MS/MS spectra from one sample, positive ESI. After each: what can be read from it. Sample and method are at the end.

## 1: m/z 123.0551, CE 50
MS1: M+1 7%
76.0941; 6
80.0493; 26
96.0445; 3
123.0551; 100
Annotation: Tentatively Nicotinamide, NC(=O)c1cccnc1 (C6H6N2O, [M+H]+). RT 17.7 min.
Ranked candidates for C6H6N2O [M+H]+: Nicotinamide, NC(=O)c1cccnc1, p=51%; Isonicotinamide, NC(=O)c1ccncc1, p=14%; other, p=35%
Peaks: 123.0551 = C6H7N2O+ precursor; 96.0445 = C5H6NO+ loss of HCN; 80.0493 = C5H6N+ loss of HNCO

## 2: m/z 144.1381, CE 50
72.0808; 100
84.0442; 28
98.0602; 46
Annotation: C8H18NO+; most likely C8H17NO as [M+H]+. No structure assigned. The spectrum may be mixed. RT 17.8 min.
Peaks: 72.0808 = C4H10N+ loss of C4H8O

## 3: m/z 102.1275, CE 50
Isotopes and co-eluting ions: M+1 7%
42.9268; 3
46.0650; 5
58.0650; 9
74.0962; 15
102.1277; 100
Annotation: [M+H]+ of C6H15N, probably Triethylamine, CCN(CC)CC. RT 17.8 min.
Ranked candidates for C6H15N [M+H]+: Triethylamine, CCN(CC)CC, p=71%; other, p=29%
Peaks: 102.1277 = C6H16N+ precursor; 74.0962 = C4H12N+ loss of C2H4; 58.0650 = C3H8N+ loss of C3H8; 46.0650 = C2H8N+ loss of C4H8

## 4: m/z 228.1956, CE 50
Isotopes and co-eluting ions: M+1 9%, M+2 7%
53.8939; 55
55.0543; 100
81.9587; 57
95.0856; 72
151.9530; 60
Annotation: Best ion formula, uncertain: C13H26NO2+. RT 17.8 min.
Peaks: 95.0856 = C7H11+; 55.0543 = C4H7+

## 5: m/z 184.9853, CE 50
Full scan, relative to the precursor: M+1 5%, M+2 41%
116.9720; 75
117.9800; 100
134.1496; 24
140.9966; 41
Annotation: Likely inorganic or metal-containing ion. RT 17.8 min.

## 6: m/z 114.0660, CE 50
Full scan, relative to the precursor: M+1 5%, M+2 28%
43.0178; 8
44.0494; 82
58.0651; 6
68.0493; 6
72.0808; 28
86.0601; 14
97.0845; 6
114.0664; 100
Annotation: [M+H]+ of C4H7N3O, probably Creatinine, CN1CC(=O)NC1=N. RT 17.8 min.
Ranked candidates for C4H7N3O [M+H]+: Creatinine, CN1CC(=O)NC1=N, p=86%; other, p=14%
Peaks: 114.0664 = C4H8N3O+ precursor; 58.0651 = C3H8N+ loss of CN2O; 44.0494 = C2H6N+ loss of C2H2N2O; 43.0178 = C2H3O+ loss of C2H5N3

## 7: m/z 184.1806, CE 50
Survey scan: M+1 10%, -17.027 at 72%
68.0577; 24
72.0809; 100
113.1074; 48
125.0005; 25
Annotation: C10H22N3+; most likely C10H21N3 as [M+H]+. No structure assigned. RT 17.8 min.
Peaks: 113.1074 = C6H13N2+ loss of C4H9N; 72.0809 = C4H10N+

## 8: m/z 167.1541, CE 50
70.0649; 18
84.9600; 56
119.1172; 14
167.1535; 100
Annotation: Best ion formula, uncertain: C10H19N2+. This scan alone may not settle the call. The spectrum may be mixed. RT 17.8 min.

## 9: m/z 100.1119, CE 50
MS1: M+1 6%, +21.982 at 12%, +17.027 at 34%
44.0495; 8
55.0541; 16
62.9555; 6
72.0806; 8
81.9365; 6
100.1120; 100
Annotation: C6H14N+; most likely C6H13N as [M+H]+. No structure assigned. RT 17.8 min.
Ranked candidates for C6H13N [M+H]+: Hexamethyleneimine, C1CCCNCC1, p=24%; other, p=76%
Peaks: 100.1120 = C6H14N+ precursor; 72.0806 = C4H10N+ loss of C2H4; 55.0541 = C4H7+ loss of C2H7N; 44.0495 = C2H6N+ loss of C4H8

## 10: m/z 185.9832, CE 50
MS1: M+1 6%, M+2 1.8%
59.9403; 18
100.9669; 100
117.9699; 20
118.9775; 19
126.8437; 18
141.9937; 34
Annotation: Likely inorganic or metal-containing ion. RT 17.8 min.

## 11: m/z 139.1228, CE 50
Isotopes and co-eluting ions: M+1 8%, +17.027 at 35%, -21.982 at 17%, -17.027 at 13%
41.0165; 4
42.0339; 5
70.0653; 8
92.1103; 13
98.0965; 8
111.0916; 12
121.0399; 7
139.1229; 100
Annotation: Composition C8H15N2+; not identified further. RT 17.8 min.
Peaks: 139.1229 = C8H15N2+ precursor; 111.0916 = C6H11N2+ loss of C2H4; 98.0965 = C6H12N+ loss of C2H3N; 70.0653 = C4H8N+ loss of C4H7N; 42.0339 = C2H4N+ loss of C6H11N

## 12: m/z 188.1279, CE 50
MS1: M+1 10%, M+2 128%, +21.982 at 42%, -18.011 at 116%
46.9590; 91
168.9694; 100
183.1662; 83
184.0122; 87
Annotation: Best ion formula, uncertain: C9H18NO3+. Much of the strong signal is not assigned to this ion. RT 17.8 min.

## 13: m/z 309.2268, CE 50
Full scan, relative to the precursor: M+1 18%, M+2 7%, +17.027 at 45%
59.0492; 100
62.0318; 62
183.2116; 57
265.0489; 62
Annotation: Best ion formula, uncertain: C15H33O6+. This scan alone may not settle the call. RT 17.8 min.

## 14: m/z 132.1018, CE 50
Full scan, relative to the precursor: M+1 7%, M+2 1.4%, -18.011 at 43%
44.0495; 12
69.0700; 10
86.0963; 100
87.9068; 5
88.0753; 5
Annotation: Likely Leucine, CC(C)CC(N)C(=O)O or a close isomer (C6H13NO2, [M+H]+). Class: Carboxylic acids and derivatives. RT 17.8 min.
Ranked candidates for C6H13NO2 [M+H]+: Leucine, CC(C)CC(N)C(=O)O, p=82%; other, p=18%
Peaks: 88.0753 = C4H10NO+ loss of C2H4O; 86.0963 = C5H12N+ loss of CH2O2; 69.0700 = C5H9+ loss of CH5NO2; 44.0495 = C2H6N+ loss of C4H8O2

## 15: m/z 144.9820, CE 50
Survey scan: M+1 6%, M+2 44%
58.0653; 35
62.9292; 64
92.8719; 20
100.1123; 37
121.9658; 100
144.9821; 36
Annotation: Likely inorganic or metal-containing ion. RT 17.8 min.

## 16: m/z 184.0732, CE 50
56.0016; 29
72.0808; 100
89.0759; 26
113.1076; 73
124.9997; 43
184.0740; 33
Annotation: Best ion formula, uncertain: C5H15NO4P+. Class: Organic phosphoric acids and derivatives. The spectrum may be mixed. RT 17.8 min.
Peaks: 184.0740 = C5H15NO4P+ precursor; 124.9997 = C2H6O4P+ loss of C3H9N; 72.0808 = C4H10N+

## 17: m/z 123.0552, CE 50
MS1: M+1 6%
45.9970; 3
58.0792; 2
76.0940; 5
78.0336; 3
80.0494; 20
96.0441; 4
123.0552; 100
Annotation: Likely Nicotinamide, NC(=O)c1cccnc1 or a close isomer (C6H6N2O, [M+H]+). Class: Pyridines and derivatives. RT 17.8 min.
Ranked candidates for C6H6N2O [M+H]+: Nicotinamide, NC(=O)c1cccnc1, p=45%; other, p=55%
Peaks: 123.0552 = C6H7N2O+ precursor; 96.0441 = C5H6NO+ loss of HCN; 80.0494 = C5H6N+ loss of HNCO; 78.0336 = C5H4N+ loss of CH3NO

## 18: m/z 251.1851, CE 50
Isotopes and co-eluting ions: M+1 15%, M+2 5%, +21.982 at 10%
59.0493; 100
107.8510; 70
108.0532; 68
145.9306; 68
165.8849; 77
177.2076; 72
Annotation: Composition C12H27O5+; not identified further. This scan alone may not settle the call. Much of the strong signal is not assigned to this ion. RT 17.8 min.

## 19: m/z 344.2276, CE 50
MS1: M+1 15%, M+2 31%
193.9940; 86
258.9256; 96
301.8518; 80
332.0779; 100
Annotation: Best ion formula, uncertain: C14H34NO8+. This scan alone may not settle the call. Much of the strong signal is not assigned to this ion. RT 17.8 min.

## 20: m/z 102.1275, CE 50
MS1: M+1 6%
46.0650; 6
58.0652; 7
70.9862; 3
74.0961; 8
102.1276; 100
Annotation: [M+H]+ of C6H15N, probably Triethylamine, CCN(CC)CC. Class: Organonitrogen compounds. RT 17.8 min.
Ranked candidates for C6H15N [M+H]+: Triethylamine, CCN(CC)CC, p=71%; other, p=29%
Peaks: 102.1276 = C6H16N+ precursor; 74.0961 = C4H12N+ loss of C2H4; 58.0652 = C3H8N+ loss of C3H8; 46.0650 = C2H8N+ loss of C4H8

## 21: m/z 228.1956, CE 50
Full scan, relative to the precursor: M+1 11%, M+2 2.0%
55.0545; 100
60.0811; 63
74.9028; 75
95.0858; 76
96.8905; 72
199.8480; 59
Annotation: Best ion formula, uncertain: C13H26NO2+. RT 17.8 min.
Peaks: 95.0858 = C7H11+; 60.0811 = C3H10N+; 55.0545 = C4H7+

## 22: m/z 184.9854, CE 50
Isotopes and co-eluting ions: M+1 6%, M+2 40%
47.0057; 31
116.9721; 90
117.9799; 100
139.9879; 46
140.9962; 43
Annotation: Likely inorganic or metal-containing ion. This scan alone may not settle the call. RT 17.9 min.

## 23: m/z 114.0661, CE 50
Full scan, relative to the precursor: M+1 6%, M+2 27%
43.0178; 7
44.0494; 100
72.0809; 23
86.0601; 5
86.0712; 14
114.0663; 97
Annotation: [M+H]+ of C4H7N3O, probably Creatinine, CN1CC(=O)NC1=N. RT 17.9 min.
Ranked candidates for C4H7N3O [M+H]+: Creatinine, CN1CC(=O)NC1=N, p=87%; other, p=13%
Peaks: 114.0663 = C4H8N3O+ precursor; 86.0712 = C3H8N3+ loss of CO; 44.0494 = C2H6N+ loss of C2H2N2O; 43.0178 = C2H3O+ loss of C2H5N3

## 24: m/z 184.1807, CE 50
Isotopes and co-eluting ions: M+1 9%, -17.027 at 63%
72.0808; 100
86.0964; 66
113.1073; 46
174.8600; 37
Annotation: C10H22N3+; most likely C10H21N3 as [M+H]+. No structure assigned. RT 17.9 min.
Peaks: 113.1073 = C6H13N2+ loss of C4H9N; 86.0964 = C5H12N+ loss of C5H10N2; 72.0808 = C4H10N+

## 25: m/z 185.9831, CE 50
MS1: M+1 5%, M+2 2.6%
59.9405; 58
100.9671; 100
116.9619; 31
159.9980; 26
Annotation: Likely inorganic or metal-containing ion. RT 17.9 min.

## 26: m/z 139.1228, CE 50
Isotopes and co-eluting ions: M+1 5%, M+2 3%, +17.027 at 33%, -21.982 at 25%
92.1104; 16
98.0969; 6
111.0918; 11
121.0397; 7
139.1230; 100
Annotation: Composition C8H15N2+; not identified further. RT 17.9 min.

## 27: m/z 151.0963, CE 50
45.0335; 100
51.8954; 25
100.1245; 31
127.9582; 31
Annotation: C6H15O4+; most likely C6H14O4 as [M+H]+. No structure assigned. The spectrum may be mixed. RT 17.9 min.
Ranked candidates for C6H14O4 [M+H]+: Triethylene glycol, OCCOCCOCCO, p=35%; 2,4-dimethoxybutane-1,3-diol, COCC(O)C(CO)OC, p=3%; other, p=62%
Peaks: 45.0335 = C2H5O+

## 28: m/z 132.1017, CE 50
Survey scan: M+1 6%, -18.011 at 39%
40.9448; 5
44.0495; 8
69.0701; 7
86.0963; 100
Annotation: Likely Leucine, CC(C)CC(N)C(=O)O or a close isomer (C6H13NO2, [M+H]+). RT 17.9 min.
Ranked candidates for C6H13NO2 [M+H]+: Leucine, CC(C)CC(N)C(=O)O, p=82%; other, p=18%
Peaks: 86.0963 = C5H12N+ loss of CH2O2; 69.0701 = C5H9+ loss of CH5NO2; 44.0495 = C2H6N+ loss of C4H8O2

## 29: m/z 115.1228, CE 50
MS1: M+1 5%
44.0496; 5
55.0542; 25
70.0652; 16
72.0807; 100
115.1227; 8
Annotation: C6H15N2+; most likely C6H14N2 as [M+H]+. No structure assigned. RT 17.9 min.
Ranked candidates for C6H14N2 [M+H]+: 2,4,5-trimethylimidazolidine, CC1NC(C)C(C)N1, p=5%; 2-methyl-1,3-diazepane, CC1NCCCCN1, p=4%; N'-ethenylbutane-1,4-diamine, C=CNCCCCN, p=4%; 2-(aziridin-1-yl)-2-methylpropan-1-amine, CC(C)(CN)N1CC1, p=3%; other, p=84%
Peaks: 115.1227 = C6H15N2+ precursor; 72.0807 = C4H10N+ loss of C2H5N; 70.0652 = C4H8N+ loss of C2H7N; 55.0542 = C4H7+ loss of C2H8N2; 44.0496 = C2H6N+ loss of C4H9N

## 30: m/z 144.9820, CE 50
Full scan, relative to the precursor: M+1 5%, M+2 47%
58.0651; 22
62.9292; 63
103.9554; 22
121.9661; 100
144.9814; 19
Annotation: Likely inorganic or metal-containing ion. RT 17.9 min.

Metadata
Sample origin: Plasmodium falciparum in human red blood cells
Mass spectrometer: Thermo Orbitrap Exploris 240
Run details: health: infected; dose: 41 µM; time: 12 h; material: red blood cells; strain: PfD7-GFP; chromatography: HILIC; Atlantis Premier BEH Z-HILIC (100 x 2.1mm, 1.7um)
Title: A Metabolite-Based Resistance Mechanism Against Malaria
